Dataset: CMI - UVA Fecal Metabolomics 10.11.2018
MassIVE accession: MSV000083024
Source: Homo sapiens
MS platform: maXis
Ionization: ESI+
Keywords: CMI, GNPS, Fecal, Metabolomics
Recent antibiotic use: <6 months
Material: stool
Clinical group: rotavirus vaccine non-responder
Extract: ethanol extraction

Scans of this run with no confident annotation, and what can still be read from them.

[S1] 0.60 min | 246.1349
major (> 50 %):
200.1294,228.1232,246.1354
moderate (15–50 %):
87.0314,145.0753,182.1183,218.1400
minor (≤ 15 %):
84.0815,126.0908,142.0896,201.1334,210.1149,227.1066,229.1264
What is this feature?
Likely formula C11H19NO5 ([M+H]+, ion C11H20NO5+). Class: Carboxylic acids and derivatives. (p = 0.72)

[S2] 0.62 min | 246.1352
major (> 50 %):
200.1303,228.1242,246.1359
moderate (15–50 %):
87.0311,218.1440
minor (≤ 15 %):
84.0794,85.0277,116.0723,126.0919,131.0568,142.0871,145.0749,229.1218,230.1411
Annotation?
Likely formula C11H19NO5 ([M+H]+, ion C11H20NO5+).

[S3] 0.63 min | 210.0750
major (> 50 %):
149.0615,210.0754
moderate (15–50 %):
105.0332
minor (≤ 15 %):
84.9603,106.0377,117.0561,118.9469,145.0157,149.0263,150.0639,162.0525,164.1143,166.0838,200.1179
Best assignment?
Tentative composition C8H13NNaO4+. This ion alone may not settle the call.

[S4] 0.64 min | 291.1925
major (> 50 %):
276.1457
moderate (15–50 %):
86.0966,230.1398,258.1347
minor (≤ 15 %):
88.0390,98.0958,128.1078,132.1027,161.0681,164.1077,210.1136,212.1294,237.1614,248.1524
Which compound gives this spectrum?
By mass alone: 132.1027 C6H14NO2+, 128.1078 C7H14NO+, 88.0390 C3H6NO2+, 86.0966 C5H12N+.

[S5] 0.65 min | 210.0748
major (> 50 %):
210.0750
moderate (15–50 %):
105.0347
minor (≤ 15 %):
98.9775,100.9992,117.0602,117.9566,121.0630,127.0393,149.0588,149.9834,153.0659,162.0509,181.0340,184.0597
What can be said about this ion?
Likely formula C8H13NO4 ([M+Na]+, ion C8H13NNaO4+). This ion alone may not settle the call. (p = 0.72)

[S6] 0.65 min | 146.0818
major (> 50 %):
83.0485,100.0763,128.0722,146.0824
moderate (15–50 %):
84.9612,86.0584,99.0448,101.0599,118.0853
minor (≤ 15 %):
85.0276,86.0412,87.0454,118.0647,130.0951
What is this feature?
The ion is C6H12NO3+. This scan alone may not settle the call.

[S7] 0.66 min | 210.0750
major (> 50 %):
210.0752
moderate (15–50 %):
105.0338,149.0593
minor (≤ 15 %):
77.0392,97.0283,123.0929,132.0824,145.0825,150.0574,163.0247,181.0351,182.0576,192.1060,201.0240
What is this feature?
The ion is C8H13NNaO4+. This ion alone may not settle the call.

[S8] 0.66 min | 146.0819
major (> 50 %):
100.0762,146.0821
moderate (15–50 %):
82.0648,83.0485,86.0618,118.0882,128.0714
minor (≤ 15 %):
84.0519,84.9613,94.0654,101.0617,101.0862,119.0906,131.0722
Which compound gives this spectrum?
Likely formula C6H11NO3 ([M+H]+, ion C6H12NO3+). This scan alone may not settle the call. (p = 0.72)

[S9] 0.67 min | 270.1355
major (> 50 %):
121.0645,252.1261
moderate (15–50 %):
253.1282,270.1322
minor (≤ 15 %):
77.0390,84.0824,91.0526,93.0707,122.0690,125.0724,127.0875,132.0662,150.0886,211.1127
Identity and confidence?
Tentative composition C13H20NO5+. This scan alone may not settle the call.

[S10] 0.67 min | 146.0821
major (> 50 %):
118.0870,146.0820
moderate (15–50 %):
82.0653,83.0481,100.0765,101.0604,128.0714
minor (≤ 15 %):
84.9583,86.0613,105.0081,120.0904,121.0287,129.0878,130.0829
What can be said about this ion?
Likely formula C6H11NO3 ([M+H]+, ion C6H12NO3+). This scan alone may not settle the call. (p = 0.72)

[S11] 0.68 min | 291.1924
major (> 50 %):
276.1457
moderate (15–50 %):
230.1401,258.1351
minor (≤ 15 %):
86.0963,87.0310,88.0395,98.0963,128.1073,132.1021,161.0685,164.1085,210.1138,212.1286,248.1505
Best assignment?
By mass alone: 98.0963 C6H12N+, 88.0395 C3H6NO2+, 86.0963 C5H12N+.

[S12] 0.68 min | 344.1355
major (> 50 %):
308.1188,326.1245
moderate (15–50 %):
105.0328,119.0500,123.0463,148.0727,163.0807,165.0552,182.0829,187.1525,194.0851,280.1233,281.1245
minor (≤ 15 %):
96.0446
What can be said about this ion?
Tentative composition C15H22NO8+. (p = 0.83).
Chance of each structure for C15H21NO8 [M+H]+: N-(1-deoxy-fructopyranos-1-yl)-tyrosine betaine, O=C(O)C(Cc1ccc(O)cc1)NCC1(O)OCC(O)C(O)C1O: 8%; O=C(O)C(Cc1ccc(O)cc1)NCC(=O)C(O)C(O)C(O)CO: 3%; not listed: 89%

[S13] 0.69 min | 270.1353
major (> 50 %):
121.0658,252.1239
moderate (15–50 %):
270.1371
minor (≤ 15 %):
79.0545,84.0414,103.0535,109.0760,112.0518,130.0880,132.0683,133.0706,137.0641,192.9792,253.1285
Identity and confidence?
Likely formula C13H19NO5 ([M+H]+, ion C13H20NO5+). This scan alone may not settle the call. (p = 0.88)

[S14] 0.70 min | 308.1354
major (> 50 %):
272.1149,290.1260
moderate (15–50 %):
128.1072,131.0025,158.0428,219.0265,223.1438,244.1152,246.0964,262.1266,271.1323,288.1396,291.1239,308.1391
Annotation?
Tentative composition C12H22NO8+.

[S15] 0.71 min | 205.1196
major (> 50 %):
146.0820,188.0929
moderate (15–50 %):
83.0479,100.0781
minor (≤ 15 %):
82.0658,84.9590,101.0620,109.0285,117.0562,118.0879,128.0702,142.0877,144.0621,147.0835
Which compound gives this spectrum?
Tentative composition C8H17N2O4+. The call may need more than this one scan. (p = 0.55)

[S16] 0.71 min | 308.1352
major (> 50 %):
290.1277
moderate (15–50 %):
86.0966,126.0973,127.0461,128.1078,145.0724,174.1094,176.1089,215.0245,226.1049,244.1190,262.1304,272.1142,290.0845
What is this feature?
Tentative composition C12H22NO8+.

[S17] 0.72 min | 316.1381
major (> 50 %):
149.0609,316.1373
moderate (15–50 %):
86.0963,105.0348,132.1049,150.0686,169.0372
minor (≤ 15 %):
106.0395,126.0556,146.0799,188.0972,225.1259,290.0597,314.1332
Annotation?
By mass alone: 126.0556 C6H8NO2+, 86.0963 C5H12N+.

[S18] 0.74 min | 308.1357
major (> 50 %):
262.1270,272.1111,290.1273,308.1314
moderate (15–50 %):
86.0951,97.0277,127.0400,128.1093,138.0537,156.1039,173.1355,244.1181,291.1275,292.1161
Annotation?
Precursor loses CH2O2 + H2O to 244.1181. By mass alone: 127.0400 C6H7O3+.

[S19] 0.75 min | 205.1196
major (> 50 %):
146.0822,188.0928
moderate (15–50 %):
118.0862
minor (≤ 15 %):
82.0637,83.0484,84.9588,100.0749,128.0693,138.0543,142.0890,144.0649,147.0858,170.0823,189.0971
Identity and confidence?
Tentative composition C8H17N2O4+. The call may need more than this one scan. (p = 0.64)

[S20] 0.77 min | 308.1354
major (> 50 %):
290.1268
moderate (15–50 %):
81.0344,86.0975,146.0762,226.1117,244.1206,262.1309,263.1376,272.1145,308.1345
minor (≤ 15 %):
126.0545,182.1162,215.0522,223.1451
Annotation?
Tentative composition C12H22NO8+. This scan alone may not settle the call.

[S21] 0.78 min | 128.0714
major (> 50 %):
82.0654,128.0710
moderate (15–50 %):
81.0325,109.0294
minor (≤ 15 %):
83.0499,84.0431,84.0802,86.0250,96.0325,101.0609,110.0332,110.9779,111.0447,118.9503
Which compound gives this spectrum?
Likely formula C6H9NO2 ([M+H]+, ion C6H10NO2+). (p = 0.84)

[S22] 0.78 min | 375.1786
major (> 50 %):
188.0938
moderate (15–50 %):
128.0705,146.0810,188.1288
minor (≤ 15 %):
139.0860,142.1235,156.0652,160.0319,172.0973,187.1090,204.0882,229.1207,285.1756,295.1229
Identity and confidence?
Tentative composition C16H27N2O8+. This scan alone may not settle the call. (p = 0.79)

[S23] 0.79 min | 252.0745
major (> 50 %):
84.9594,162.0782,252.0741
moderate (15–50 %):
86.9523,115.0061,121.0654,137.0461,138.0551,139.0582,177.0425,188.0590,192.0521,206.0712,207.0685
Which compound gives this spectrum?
Tentative composition C9H10N5O4+. This scan alone may not settle the call.

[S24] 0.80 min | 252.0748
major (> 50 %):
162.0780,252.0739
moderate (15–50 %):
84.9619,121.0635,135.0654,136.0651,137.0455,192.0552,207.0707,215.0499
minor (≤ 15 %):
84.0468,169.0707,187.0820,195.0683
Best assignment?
Tentative composition C9H10N5O4+. This scan alone may not settle the call.

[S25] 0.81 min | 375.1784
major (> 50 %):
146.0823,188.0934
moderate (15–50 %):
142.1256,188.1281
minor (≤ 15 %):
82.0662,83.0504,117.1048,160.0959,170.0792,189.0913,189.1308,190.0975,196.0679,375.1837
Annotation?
Tentative composition C16H27N2O8+. This scan alone may not settle the call. (p = 0.79)

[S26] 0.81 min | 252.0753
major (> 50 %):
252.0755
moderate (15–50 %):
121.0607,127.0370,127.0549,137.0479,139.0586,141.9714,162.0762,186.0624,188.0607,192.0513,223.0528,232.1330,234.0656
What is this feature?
Precursor loses H2O to 234.0656. By mass alone: 127.0549 C10H7+.

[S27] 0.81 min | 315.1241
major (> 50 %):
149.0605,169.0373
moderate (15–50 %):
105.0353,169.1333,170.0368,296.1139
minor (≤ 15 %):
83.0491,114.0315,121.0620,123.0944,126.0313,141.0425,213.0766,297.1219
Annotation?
Tentative composition C18H19O5+. Some main peaks are unassigned, so the spectrum may be mixed.

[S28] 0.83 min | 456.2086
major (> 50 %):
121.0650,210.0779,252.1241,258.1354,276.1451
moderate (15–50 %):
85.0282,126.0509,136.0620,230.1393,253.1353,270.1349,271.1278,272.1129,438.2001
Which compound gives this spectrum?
Likely formula C18H33NO12 ([M+H]+, ion C18H34NO12+). This scan alone may not settle the call. (p = 0.70).
Chance of each structure for C18H33NO12 [M+H]+: CC(C)CC(NCC1(O)OCC(O)C(OC2OC(CO)C(O)C(O)C2O)C1O)C(=O)O: 14%; CC(C)CC(NCC1(O)OC(CO)C(OC2OC(CO)C(O)C(O)C2O)C1O)C(=O)O: 3%; not listed: 83%

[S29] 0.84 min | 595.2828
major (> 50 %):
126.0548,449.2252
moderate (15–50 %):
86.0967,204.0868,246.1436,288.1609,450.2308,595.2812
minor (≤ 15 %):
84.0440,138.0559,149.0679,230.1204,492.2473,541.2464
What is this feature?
Precursor loses C6H10O4 to 449.2252. By mass alone: 138.0559 C7H8NO2+, 86.0967 C5H12N+, 84.0440 C4H6NO+.
